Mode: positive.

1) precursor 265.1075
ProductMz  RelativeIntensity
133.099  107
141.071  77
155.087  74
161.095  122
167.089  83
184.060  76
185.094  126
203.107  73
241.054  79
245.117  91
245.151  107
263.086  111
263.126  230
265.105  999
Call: Ion formula probably C14H17O5+. Elutes at 2.9 min.

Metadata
Organism: Cyanobacteria
Mass spectrometer: maXis
Preparation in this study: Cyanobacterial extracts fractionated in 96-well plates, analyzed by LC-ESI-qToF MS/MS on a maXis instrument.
Method: LC-ESI-qToF MS/MS, maXis
Study: Cyanobacteria
